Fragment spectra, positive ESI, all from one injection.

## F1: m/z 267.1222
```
	(99.0421;40)
	(131.0882;42)
	(159.0796;63) C11H11O+
	(177.0899;50) C11H13O2+
	(187.0762;115) C12H11O2+
	(190.0597;43)
	(231.1006;60) C14H15O3+
	(249.1107;999) C14H17O4+
	(249.1469;66)
	(250.1138;146)
```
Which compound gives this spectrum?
C14H19O5+; most likely C14H18O5 as [M+H]+. No structure assigned. Estimated probability 0.90. Elutes at 170 s.

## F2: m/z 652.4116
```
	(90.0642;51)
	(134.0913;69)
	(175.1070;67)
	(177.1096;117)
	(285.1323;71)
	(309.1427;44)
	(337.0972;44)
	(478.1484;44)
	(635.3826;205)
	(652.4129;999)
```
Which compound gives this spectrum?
The ion is C28H62NO15+. This scan alone may not settle the call. Elutes at 180 s.

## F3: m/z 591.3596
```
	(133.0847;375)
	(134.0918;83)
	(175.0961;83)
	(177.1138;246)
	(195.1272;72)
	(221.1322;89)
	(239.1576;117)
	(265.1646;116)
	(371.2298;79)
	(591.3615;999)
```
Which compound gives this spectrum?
[M+H]+ of C26H54O14, probably HO-PEG13-OH, OCCOCCOCCOCCOCCOCCOCCOCCOCCOCCOCCOCCOCCO. Elutes at 175 s.

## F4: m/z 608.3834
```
	(95.0453;58)
	(133.0867;103) C6H13O3+
	(176.1190;58)
	(177.1099;154)
	(283.1713;68)
	(591.3604;521) C26H55O14+
	(592.3562;137) C25H54NO14+
	(605.2303;100)
	(605.2700;79)
	(608.3876;999) C26H58NO14+ (precursor)
```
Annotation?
The ion is C26H58NO14+. This scan alone may not settle the call. Estimated probability 0.96. Elutes at 174 s.

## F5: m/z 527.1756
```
	(181.0492;999) C9H9O4+
	(182.0522;117)
	(185.0802;190) C9H13O4+
	(186.0856;24)
	(199.0604;117) C9H11O5+
	(325.0902;67) C15H17O8+
	(343.1018;213) C15H19O9+
	(344.1013;22)
```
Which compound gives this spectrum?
[M+H]+ of C24H30O13; a weak lead is COc1cc(C(=O)OCC2OC(Oc3cc(OC)c(OC)c(OC)c3)C(O)C(O)C2O)cc(OC)c1O or something close to it. Class: Tannins. Estimated probability 0.53. Elutes at 196 s.
Ranked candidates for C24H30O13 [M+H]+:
  COc1cc(C(=O)OCC2OC(Oc3cc(OC)c(OC)c(OC)c3)C(O)C(O)C2O)cc(OC)c1O, p=0.12
  COc1cc(OC)c(OC2OC(COC(=O)c3cc(OC)c(O)c(OC)c3)C(O)C(O)C2O)c(OC)c1 (in silico), p=0.04
  other, p=0.84

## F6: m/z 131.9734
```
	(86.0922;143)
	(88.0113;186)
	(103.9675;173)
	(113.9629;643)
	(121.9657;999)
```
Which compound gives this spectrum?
Reads as inorganic or metal-containing ion. This scan alone may not settle the call. Estimated probability 0.75. Elutes at 193 s.

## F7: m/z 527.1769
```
	(181.0496;999) C9H9O4+
	(182.0531;104)
	(185.0797;185) C9H13O4+
	(186.0885;31)
	(199.0609;115) C9H11O5+
	(275.0940;21)
	(325.0920;66) C15H17O8+
	(343.1038;108) C15H19O9+
	(344.1030;23)
```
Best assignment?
[M+H]+ of C24H30O13; a weak lead is COc1cc(C(=O)OCC2OC(Oc3cc(OC)c(OC)c(OC)c3)C(O)C(O)C2O)cc(OC)c1O or something close to it. Class: Tannins. Estimated probability 0.53. Elutes at 195 s.
Ranked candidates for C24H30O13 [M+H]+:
  COc1cc(C(=O)OCC2OC(Oc3cc(OC)c(OC)c(OC)c3)C(O)C(O)C2O)cc(OC)c1O, p=0.12
  COc1cc(OC)c(OC2OC(COC(=O)c3cc(OC)c(O)c(OC)c3)C(O)C(O)C2O)c(OC)c1 (in silico), p=0.04
  other, p=0.84

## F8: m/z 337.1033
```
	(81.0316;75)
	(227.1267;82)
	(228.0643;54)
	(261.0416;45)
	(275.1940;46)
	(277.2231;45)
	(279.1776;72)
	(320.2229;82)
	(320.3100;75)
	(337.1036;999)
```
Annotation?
Tentative composition C18H18NaO5+. Another ion of the same compound would help confirm this. Elutes at 186 s.

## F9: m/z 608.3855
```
	(89.0589;43) C4H9O2+
	(133.0842;128)
	(177.1105;124) C8H17O4+
	(351.2064;31)
	(365.1385;40)
	(591.3604;359) C26H55O14+
	(592.3555;121) C25H54NO14+
	(605.3479;75)
	(606.2178;33)
	(608.3840;999) C26H58NO14+ (precursor)
```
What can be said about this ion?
Tentative composition C26H58NO14+. Estimated probability 0.75. Elutes at 175 s.

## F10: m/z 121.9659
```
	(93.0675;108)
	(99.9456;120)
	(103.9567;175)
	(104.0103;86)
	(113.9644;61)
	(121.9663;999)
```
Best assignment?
Reads as inorganic or metal-containing ion. Estimated probability 0.80. Elutes at 171 s.

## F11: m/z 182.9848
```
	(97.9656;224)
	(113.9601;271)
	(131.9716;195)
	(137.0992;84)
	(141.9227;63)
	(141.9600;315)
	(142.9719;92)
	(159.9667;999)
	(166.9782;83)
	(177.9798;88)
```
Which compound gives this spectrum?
Reads as inorganic or metal-containing ion. Estimated probability 0.80. Elutes at 190 s.

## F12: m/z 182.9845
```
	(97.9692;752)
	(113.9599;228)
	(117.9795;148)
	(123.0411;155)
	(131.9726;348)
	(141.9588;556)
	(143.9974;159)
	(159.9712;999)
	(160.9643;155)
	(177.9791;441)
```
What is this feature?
Reads as inorganic or metal-containing ion. Estimated probability 0.80. Elutes at 191 s.

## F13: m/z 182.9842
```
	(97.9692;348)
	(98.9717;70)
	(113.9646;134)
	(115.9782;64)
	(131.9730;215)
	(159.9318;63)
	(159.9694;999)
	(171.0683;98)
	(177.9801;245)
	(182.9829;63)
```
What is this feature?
Reads as inorganic or metal-containing ion. Estimated probability 0.80. Elutes at 175 s.

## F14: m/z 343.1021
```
	(101.0588;119) C5H9O2+
	(149.0773;98)
	(163.0734;146)
	(181.0491;999) C9H9O4+
	(183.0584;178)
	(187.0570;108)
	(199.0467;94)
	(208.9973;98)
	(325.0865;173)
	(341.0982;179)
```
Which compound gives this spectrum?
C15H19O9+; most likely C15H18O9 as [M+H]+. No structure assigned. This scan alone may not settle the call. Estimated probability 0.76. Elutes at 171 s.

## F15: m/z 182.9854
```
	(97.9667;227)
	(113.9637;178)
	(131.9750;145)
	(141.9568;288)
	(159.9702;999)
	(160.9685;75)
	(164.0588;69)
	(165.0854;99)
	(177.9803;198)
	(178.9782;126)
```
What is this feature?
Reads as inorganic or metal-containing ion. Estimated probability 0.80. Elutes at 195 s.

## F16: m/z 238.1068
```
	(113.0903;112)
	(120.0809;241) C8H10N+
	(165.0461;110)
	(166.0871;213) C9H12NO2+
	(167.9138;119)
	(179.1037;115)
	(192.1005;999) C11H14NO2+
	(193.1093;168)
	(220.0832;115)
	(238.1062;313) C12H16NO4+ (precursor)
```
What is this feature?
[M+H]+ of C12H15NO4; a weak lead is N-lactoyl-phenylalanine, CC(O)C(=O)NC(Cc1ccccc1)C(=O)O or something close to it. Class: Carboxylic acids and derivatives. This scan alone may not settle the call. Estimated probability 0.50. Elutes at 169 s.
Ranked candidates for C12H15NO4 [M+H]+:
  N-lactoyl-phenylalanine, CC(O)C(=O)NC(Cc1ccccc1)C(=O)O, p=0.17
  other, p=0.83

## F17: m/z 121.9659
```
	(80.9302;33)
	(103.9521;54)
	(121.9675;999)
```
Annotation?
Likely iron adduct ion: FeC2H5NNa+. This scan alone may not settle the call. Estimated probability 0.82. Elutes at 179 s.

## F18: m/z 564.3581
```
	(89.0608;34) C4H9O2+
	(133.0863;110) C6H13O3+
	(177.1108;103) C8H17O4+
	(221.1380;49) C10H21O5+
	(327.2013;18) C14H31O8+
	(503.3051;27) C22H47O12+
	(547.3298;353) C24H51O13+
	(548.3381;97)
	(549.3377;25)
	(564.3591;999)
```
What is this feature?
[M+NH4]+ of C24H50O13, probably dodecaethylene glycol, OCCOCCOCCOCCOCCOCCOCCOCCOCCOCCOCCOCCO. Class: Organooxygen compounds. Estimated probability 0.81. Elutes at 172 s.
Ranked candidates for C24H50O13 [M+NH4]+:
  dodecaethylene glycol, OCCOCCOCCOCCOCCOCCOCCOCCOCCOCCOCCOCCO, p=0.81
  other, p=0.19

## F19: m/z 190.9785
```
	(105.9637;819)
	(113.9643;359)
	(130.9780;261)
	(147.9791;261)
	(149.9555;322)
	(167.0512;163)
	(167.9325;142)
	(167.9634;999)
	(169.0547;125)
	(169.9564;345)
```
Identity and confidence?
Reads as inorganic or metal-containing ion. Estimated probability 0.80. Elutes at 190 s.

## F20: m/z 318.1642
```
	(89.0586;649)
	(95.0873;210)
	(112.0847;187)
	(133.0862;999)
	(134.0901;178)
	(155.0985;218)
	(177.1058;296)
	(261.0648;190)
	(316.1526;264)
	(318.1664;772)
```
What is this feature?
Tentative composition C16H25NNaO4+. Another ion of the same compound would help confirm this. Elutes at 177 s.

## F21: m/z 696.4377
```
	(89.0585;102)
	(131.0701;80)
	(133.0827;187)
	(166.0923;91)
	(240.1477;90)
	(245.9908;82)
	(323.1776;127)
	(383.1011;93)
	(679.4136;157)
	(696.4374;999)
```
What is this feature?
The ion is C30H66NO16+. This scan alone may not settle the call. Elutes at 186 s.

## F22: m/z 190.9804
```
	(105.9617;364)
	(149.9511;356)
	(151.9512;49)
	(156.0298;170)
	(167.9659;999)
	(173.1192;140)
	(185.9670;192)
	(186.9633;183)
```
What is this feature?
Reads as inorganic or metal-containing ion. Estimated probability 0.80. Elutes at 195 s.

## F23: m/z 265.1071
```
	(95.0851;153) C7H11+
	(173.0607;392) C11H9O2+
	(201.0165;123)
	(205.0856;999) C12H13O3+
	(206.0914;243)
	(214.9160;143)
	(218.9633;137)
	(235.0973;196) C13H15O4+
	(245.9806;139)
	(265.1083;149) C14H17O5+ (precursor)
```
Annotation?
The ion is C14H17O5+. This scan alone may not settle the call. Estimated probability 0.98. Elutes at 182 s.

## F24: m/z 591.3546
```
	(89.0608;158) C4H9O2+
	(133.0854;483) C6H13O3+
	(177.1131;354) C8H17O4+
	(221.1356;148)
	(239.1431;141) C17H19O+
	(249.1105;113) C14H17O4+
	(283.1759;125) C12H27O7+
	(353.2228;143)
	(503.3038;123) C22H47O12+
	(591.3627;999) C26H55O14+ (precursor)
```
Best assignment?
[M+H]+ of C26H54O14, probably HO-PEG13-OH, OCCOCCOCCOCCOCCOCCOCCOCCOCCOCCOCCOCCOCCO. Class: Organooxygen compounds. Estimated probability 0.83. Elutes at 173 s.
Ranked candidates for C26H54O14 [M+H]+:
  HO-PEG13-OH, OCCOCCOCCOCCOCCOCCOCCOCCOCCOCCOCCOCCOCCO, p=0.83
  other, p=0.17

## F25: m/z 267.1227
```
	(133.9569;36)
	(159.0776;56)
	(175.0768;32)
	(187.0693;43)
	(205.0864;36)
	(216.0789;38)
	(221.1164;39)
	(231.0948;66)
	(249.1120;999) C14H17O4+
	(250.1149;118)
```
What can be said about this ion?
Tentative composition C14H19O5+. This scan alone may not settle the call. Estimated probability 0.76. Elutes at 171 s.

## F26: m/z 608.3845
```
	(89.0619;76)
	(131.0713;23) C6H11O3+
	(133.0869;146) C6H13O3+
	(134.0874;34)
	(177.1104;115) C8H17O4+
	(221.1375;28) C10H21O5+
	(265.1624;21) C12H25O6+
	(591.3561;330) C26H55O14+
	(592.3615;61)
	(608.3833;999) C26H58NO14+ (precursor)
```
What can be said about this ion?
[M+NH4]+ of C26H54O14, probably HO-PEG13-OH, OCCOCCOCCOCCOCCOCCOCCOCCOCCOCCOCCOCCOCCO. Class: Organooxygen compounds. Estimated probability 0.82. Elutes at 177 s.
Ranked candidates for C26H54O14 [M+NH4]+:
  HO-PEG13-OH, OCCOCCOCCOCCOCCOCCOCCOCCOCCOCCOCCOCCOCCO, p=0.82
  other, p=0.18

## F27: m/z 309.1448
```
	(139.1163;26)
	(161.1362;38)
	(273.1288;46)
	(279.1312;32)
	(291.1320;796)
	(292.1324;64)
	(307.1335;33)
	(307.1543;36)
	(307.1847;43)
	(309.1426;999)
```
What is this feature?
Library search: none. Formula candidates: C15H21N2O5+, score 0.61. If right, neutral C15H20N2O5, [M+H]+. If C15H21N2O5+: main product ions: 291.1320 C15H19N2O4+, 279.1312 C14H19N2O4+. Elutes at 194 s.

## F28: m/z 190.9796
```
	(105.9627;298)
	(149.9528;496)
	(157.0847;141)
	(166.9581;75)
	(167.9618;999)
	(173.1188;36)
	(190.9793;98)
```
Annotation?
Reads as inorganic or metal-containing ion. Estimated probability 0.80. Elutes at 172 s.

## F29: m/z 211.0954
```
	(105.0326;339) C7H5O+ benzoyl
	(107.9610;119)
	(149.0589;999) C9H9O2+
	(150.0596;55)
	(165.0952;119)
	(175.0905;119)
```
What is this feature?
[M+H]+ of C11H14O4, probably 2-(2-Hydroxyethoxy)ethyl benzoate, O=C(OCCOCCO)c1ccccc1. Class: Benzene and substituted derivatives. Estimated probability 0.74. Elutes at 199 s.
Ranked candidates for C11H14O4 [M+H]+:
  2-(2-Hydroxyethoxy)ethyl benzoate, O=C(OCCOCCO)c1ccccc1, p=0.74
  other, p=0.26

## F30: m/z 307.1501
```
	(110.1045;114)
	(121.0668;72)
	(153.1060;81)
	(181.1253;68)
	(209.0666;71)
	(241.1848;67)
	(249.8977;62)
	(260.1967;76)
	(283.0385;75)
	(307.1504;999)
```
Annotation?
Tentative composition C15H24NaO5+. This scan alone may not settle the call. Elutes at 188 s.

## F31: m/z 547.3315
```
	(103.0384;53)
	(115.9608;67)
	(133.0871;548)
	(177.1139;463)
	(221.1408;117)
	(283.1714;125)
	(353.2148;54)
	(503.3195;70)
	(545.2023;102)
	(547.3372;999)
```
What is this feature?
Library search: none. Formula: undetermined. Low-mass fragments fit 103.0384 C4H7O3+. Elutes at 170 s.

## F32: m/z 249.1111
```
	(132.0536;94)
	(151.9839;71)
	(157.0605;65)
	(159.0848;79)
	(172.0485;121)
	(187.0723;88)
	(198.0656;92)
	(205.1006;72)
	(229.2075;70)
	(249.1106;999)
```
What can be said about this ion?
The ion is C14H17O4+. This scan alone may not settle the call. Elutes at 169 s.

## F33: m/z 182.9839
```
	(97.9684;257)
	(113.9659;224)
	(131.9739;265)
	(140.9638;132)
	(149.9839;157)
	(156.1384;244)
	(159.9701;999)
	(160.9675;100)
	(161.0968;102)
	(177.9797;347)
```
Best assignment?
Reads as inorganic or metal-containing ion. Estimated probability 0.80. Elutes at 198 s.

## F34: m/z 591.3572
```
	(89.0590;99) C4H9O2+
	(133.0850;336) C6H13O3+
	(177.1124;298) C8H17O4+
	(221.1381;115) C10H21O5+
	(239.1488;47) C10H23O6+
	(283.1750;81) C12H27O7+
	(309.1925;59) C14H29O7+
	(371.2235;45)
	(547.3224;79)
	(591.3582;999) C26H55O14+ (precursor)
```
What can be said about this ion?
[M+H]+ of C26H54O14, probably HO-PEG13-OH, OCCOCCOCCOCCOCCOCCOCCOCCOCCOCCOCCOCCOCCO. Class: Organooxygen compounds. Estimated probability 0.86. Elutes at 177 s.
Ranked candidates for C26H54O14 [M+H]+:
  HO-PEG13-OH, OCCOCCOCCOCCOCCOCCOCCOCCOCCOCCOCCOCCOCCO, p=0.86
  other, p=0.14

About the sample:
Source: Homo sapiens
Mass spectrometer: maXis
Study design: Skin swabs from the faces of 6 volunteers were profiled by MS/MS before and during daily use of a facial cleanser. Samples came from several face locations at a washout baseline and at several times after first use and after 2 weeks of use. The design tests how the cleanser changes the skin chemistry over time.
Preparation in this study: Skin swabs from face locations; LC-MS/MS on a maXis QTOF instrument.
Treatment: Colgate facial cleanser
Time: day 14, 88 hours after use
Material: facial skin swab
Data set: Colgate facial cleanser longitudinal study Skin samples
